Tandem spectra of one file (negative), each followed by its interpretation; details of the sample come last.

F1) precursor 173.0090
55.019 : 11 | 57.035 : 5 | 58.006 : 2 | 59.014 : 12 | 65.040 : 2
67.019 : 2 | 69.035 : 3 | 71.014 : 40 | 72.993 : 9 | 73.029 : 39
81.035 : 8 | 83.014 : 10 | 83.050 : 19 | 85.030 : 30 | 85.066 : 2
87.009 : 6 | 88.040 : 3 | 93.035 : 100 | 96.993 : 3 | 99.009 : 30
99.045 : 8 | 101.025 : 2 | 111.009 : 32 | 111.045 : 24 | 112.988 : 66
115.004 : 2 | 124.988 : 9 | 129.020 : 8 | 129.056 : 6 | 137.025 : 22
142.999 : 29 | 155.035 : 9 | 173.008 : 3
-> The ion is C6H5O6-. CE 27.5.
Annotated peaks: 55.019 = C3H3O- loss of C3H2O5; 57.035 = C3H5O- loss of C3O5; 59.014 = C2H3O2- loss of C4H2O4; 71.014 = C3H3O2- loss of C3H2O4; 72.993 = C2HO3- loss of C4H4O3; 73.029 = C3H5O2- loss of C3O4; 83.014 = C4H3O2- loss of C2H2O4; 85.030 = C4H5O2- loss of C2O4; 87.009 = C3H3O3- loss of C3H2O3; 99.009 = C4H3O3- loss of C2H2O3; 111.009 = C5H3O3- loss of CH2O3; 112.988 = C4HO4- loss of C2H4O2; 129.020 = C5H5O4- loss of CO2; 142.999 = C5H3O5- loss of CH2O; 173.008 = C6H5O6- (precursor)

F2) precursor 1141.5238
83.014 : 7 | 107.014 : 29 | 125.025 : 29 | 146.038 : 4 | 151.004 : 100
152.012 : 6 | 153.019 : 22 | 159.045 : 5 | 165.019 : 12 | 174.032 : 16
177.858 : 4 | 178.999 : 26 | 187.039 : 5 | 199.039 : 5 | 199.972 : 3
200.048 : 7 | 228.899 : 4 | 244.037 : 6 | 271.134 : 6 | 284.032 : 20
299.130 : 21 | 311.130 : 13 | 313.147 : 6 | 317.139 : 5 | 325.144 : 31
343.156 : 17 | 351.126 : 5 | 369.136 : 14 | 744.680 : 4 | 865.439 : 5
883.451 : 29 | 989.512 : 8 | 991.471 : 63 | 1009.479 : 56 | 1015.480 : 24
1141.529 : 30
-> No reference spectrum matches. No confident formula. By mass alone: 125.025 C6H5O3-, 83.014 C4H3O2-. CE 27.5.

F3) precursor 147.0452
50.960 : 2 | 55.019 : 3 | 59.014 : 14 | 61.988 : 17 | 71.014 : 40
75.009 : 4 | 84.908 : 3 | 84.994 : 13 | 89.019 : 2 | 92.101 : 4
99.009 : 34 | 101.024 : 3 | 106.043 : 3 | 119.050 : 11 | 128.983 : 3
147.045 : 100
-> The ion is C9H7O2-. CE 27.5.

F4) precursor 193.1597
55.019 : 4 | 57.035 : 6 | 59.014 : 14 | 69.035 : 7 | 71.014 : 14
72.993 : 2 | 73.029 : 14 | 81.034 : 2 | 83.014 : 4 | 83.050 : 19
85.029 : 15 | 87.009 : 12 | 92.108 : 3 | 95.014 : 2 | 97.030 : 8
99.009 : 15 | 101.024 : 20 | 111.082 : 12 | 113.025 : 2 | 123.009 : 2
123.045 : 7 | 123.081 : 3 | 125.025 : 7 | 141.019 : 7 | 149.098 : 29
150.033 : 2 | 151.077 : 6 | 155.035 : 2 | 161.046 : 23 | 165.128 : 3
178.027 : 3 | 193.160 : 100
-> Tentative composition C13H21O-. CE 27.5.

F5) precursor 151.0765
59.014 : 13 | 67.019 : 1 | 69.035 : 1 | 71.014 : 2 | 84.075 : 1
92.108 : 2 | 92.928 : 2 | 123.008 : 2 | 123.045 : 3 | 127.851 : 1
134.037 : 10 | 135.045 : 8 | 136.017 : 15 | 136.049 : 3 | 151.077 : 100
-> C9H11O2-; most likely C9H12O2 as [M-H]-. No structure assigned. CE 27.5.

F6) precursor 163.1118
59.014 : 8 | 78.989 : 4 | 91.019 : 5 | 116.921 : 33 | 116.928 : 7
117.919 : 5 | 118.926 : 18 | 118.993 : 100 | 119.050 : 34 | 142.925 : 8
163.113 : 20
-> C11H15O-; most likely C11H16O as [M-H]-. No structure assigned. Some main peaks are unassigned, so the spectrum may be mixed. CE 27.5.

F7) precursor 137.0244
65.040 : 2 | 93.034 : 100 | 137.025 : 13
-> [M-H]- of C7H6O3; best candidate, uncertain: Salicylic acid, O=C(O)c1ccccc1O. CE 27.5.
Annotated peaks: 93.034 = C6H5O- loss of CO2; 137.025 = C7H5O3- (precursor)
Structure candidates for C7H6O3 [M-H]-, most likely first: Salicylic acid, O=C(O)c1ccccc1O 54%; 4-Hydroxybenzoic acid, O=C(O)c1ccc(O)cc1 13%; 5-oxocyclohexa-1,3-diene-1-carboxylic acid, O=C1C=CC=C(C(=O)O)C1 4%; something else 29%

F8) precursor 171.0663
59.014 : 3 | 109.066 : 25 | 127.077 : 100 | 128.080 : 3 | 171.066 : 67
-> C8H11O4-; most likely C8H12O4 as [M-H]-. No structure assigned. CE 27.5.
Annotated peaks: 109.066 = C7H9O- loss of CH2O3; 127.077 = C7H11O2- loss of CO2; 171.066 = C8H11O4- (precursor)
Structure candidates for C8H12O4 [M-H]-, most likely first: 1,2-Cyclohexanedicarboxylic acid, O=C(O)C1CCCCC1C(=O)O 11%; something else 89%

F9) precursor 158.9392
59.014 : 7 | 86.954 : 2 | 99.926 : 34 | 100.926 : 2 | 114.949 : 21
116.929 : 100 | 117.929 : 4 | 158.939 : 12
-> Reads as inorganic or metal-containing ion. CE 27.5.

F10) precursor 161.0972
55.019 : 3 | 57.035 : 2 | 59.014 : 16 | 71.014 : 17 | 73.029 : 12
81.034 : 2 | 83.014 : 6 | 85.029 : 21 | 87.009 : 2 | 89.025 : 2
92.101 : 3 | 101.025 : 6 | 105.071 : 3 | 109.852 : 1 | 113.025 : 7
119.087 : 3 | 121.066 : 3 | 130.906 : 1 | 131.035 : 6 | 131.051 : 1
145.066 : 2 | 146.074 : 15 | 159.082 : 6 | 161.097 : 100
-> C11H13O-; most likely C11H14O as [M-H]-. No structure assigned. CE 27.5.

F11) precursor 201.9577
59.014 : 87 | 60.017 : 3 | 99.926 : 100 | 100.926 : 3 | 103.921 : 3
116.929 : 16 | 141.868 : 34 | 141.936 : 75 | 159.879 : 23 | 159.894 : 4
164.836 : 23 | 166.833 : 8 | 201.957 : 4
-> Reads as inorganic or metal-containing ion. CE 27.5.

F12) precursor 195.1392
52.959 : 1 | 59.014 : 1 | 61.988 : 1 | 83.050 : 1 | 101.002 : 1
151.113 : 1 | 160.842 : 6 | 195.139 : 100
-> The ion is C12H19O2-. CE 27.5.

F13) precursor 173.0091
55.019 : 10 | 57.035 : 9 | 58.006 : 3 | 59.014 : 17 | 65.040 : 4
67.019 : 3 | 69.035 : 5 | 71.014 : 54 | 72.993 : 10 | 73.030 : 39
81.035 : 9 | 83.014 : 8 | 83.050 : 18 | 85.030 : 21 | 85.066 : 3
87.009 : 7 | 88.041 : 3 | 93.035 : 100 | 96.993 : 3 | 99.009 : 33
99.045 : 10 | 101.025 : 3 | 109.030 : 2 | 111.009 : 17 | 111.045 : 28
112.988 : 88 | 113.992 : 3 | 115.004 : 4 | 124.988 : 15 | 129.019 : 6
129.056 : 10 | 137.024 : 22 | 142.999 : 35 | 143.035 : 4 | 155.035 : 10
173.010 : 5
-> The ion is C6H5O6-. CE 27.5.
Annotated peaks: 55.019 = C3H3O- loss of C3H2O5; 57.035 = C3H5O- loss of C3O5; 59.014 = C2H3O2- loss of C4H2O4; 71.014 = C3H3O2- loss of C3H2O4; 72.993 = C2HO3- loss of C4H4O3; 73.030 = C3H5O2- loss of C3O4; 83.014 = C4H3O2- loss of C2H2O4; 85.030 = C4H5O2- loss of C2O4; 87.009 = C3H3O3- loss of C3H2O3; 99.009 = C4H3O3- loss of C2H2O3; 111.009 = C5H3O3- loss of CH2O3; 112.988 = C4HO4- loss of C2H4O2; 115.004 = C4H3O4- loss of C2H2O2; 129.019 = C5H5O4- loss of CO2; 142.999 = C5H3O5- loss of CH2O; 173.010 = C6H5O6- (precursor)

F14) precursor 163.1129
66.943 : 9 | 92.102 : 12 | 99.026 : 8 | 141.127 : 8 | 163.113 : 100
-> C11H15O-; most likely C11H16O as [M-H]-. No structure assigned. CE 27.5.

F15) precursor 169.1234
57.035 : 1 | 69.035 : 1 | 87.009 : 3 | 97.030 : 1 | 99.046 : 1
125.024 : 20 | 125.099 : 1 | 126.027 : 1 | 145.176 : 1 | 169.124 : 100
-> The ion is C10H17O2-. CE 27.5.

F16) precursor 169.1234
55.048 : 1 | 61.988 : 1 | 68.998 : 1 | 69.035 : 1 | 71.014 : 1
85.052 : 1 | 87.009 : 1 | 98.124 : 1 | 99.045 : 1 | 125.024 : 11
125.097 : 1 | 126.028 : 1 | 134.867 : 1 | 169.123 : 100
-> The ion is C10H17O2-. CE 27.5.

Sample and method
Organism listed for the study: Illicium henryi
Mass spectrometer: Q Exactive
Title: Reference metabolome of Illicium henryi, several tissues, redundant spectra removed
